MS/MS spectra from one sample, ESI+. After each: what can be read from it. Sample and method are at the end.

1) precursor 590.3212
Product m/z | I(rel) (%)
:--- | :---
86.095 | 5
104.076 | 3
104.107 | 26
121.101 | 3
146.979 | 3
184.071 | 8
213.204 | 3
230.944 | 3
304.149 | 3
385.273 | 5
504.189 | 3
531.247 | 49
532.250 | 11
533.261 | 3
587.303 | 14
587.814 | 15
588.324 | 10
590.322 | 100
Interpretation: Tentatively the lipid LPC 22:6 (C30H50NO7P, [M+Na]+). Retention time: 4.2 min.
Assigned peaks: 590.322 = precursor; 533.261 = C27H43NaO7P+ (loss of C3H7N); 531.247 = C27H41NaO7P+ (loss of C3H9N); 121.101 = C9H13+; 104.107 = C5H14NO+; 86.095 = C5H12N+

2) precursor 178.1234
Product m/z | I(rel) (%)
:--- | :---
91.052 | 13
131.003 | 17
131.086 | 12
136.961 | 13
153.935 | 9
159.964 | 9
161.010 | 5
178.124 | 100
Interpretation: Best ion formula, uncertain: C11H16NO+. A better scan would help confirm this. Retention time: 4.4 min.

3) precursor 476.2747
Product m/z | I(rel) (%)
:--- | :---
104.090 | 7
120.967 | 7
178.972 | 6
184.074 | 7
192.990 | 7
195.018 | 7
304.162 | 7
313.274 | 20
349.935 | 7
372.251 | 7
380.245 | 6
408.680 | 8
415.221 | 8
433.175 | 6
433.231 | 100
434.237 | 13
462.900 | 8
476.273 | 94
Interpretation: Probably LPE 16:0, C21H44NO7P, as [M+Na]+. Retention time: 4.4 min.
Assigned peaks: 476.273 = precursor; 433.231 = C19H39NaO7P+ (loss of C2H5N); 415.221 = C19H37NaO6P+ (loss of C2H7NO); 313.274 = C19H37O3+; 304.162 = C12H28NNaO4P+; 178.972 = C2H5NaO6P+; 120.967 = C2H2O4P+

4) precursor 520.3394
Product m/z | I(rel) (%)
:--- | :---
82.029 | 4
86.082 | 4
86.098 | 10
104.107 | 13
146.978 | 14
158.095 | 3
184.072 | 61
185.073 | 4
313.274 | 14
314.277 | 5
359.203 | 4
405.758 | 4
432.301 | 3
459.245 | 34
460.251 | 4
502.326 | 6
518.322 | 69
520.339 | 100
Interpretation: Ion formula C26H51NO7P+; adduct and structure open. Retention time: 4.4 min.

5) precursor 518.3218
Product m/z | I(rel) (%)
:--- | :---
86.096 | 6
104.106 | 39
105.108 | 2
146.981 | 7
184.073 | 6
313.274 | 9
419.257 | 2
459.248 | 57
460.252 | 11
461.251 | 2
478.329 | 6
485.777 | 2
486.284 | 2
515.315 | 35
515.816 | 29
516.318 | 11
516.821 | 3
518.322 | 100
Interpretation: Probably LPC 16:0, C24H50NO7P, as [M+Na]+. Retention time: 4.4 min.
Assigned peaks: 459.248 = C21H41NaO7P+ (loss of C3H9N); 313.274 = C19H37O3+; 146.981 = C2H5NaO4P+; 104.106 = C5H14NO+; 86.096 = C5H12N+

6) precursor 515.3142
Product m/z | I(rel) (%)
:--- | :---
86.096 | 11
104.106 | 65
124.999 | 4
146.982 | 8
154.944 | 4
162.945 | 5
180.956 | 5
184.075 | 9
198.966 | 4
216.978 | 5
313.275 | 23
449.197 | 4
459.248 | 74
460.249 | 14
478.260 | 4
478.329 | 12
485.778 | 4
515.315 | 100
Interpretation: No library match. No formula scored well. Fragments with one fitting formula: 104.106 C5H14NO+, 86.096 C5H12N+. Commonly read as 104.106 (choline), though other structures fit. Retention time: 4.4 min.

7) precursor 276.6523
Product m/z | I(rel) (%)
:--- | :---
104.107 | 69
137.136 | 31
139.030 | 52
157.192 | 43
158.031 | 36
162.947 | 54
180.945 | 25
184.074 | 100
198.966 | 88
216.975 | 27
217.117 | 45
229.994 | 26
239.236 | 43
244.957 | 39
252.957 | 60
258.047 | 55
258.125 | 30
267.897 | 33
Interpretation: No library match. No formula scored well. Retention time: 4.5 min.

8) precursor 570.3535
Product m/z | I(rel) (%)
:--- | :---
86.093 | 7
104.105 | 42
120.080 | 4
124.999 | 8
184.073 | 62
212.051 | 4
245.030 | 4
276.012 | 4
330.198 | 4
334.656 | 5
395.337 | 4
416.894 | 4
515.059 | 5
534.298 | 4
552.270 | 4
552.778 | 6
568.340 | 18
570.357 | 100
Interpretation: Probably LPC 22:5, C30H52NO7P, as [M+H]+. Retention time: 4.6 min.
Assigned peaks: 570.357 = precursor; 184.073 = C5H15NO4P+; 124.999 = C2H6O4P+; 120.080 = C8H10N+; 104.105 = C5H14NO+

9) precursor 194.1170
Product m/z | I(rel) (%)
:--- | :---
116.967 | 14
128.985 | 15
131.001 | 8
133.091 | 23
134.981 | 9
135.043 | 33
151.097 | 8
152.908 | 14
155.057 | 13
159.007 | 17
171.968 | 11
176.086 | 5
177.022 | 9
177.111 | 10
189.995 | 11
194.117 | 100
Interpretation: Best ion formula, uncertain: C11H16NO2+. Retention time: 4.6 min.

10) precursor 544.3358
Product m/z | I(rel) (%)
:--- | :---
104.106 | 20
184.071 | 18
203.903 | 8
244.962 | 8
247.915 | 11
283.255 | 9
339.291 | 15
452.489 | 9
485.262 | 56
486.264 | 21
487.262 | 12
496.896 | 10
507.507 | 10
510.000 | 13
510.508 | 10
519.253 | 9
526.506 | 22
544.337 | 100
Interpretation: Best ion formula, uncertain: C26H52NNaO7P+. Retention time: 4.8 min.

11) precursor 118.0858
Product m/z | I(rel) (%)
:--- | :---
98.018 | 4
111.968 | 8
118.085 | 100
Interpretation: Best ion formula, uncertain: C5H12NO2+. A better scan would help confirm this. Retention time: 4.8 min.

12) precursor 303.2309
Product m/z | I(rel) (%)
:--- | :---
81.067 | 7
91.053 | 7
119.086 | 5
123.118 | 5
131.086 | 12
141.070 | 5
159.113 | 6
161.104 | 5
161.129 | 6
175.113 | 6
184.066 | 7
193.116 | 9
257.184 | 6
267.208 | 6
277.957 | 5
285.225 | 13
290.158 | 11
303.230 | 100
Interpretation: Ion formula C20H31O2+; adduct and structure open. Retention time: 4.8 min.

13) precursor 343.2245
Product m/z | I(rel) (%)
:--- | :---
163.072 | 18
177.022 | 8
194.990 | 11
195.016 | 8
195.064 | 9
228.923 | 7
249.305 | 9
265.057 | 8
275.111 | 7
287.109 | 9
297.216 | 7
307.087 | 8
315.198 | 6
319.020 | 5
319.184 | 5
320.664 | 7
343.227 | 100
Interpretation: Best ion formula, uncertain: C22H31O3+. May be an in-source fragment. Retention time: 4.8 min.

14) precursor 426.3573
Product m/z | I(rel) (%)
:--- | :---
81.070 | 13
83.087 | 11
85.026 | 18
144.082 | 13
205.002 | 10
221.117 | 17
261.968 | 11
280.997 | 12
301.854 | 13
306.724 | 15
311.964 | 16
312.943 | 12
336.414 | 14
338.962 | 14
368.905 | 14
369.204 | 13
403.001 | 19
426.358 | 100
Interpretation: Ion formula C25H48NO4+; adduct and structure open. A better scan would help confirm this. Some main peaks are unassigned, so the spectrum may be mixed. Retention time: 5.1 min.

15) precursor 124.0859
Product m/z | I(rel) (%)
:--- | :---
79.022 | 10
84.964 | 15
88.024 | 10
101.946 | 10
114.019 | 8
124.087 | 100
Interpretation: Best ion formula, uncertain: C6H10N3+. A better scan would help confirm this. Retention time: 5.1 min.

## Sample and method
Instrument: maXis
Study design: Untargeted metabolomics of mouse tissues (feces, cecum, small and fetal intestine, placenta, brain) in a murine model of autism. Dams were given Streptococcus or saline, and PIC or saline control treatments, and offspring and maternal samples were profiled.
Run type: pooled QC
Dataset: CalTech murine model autism study
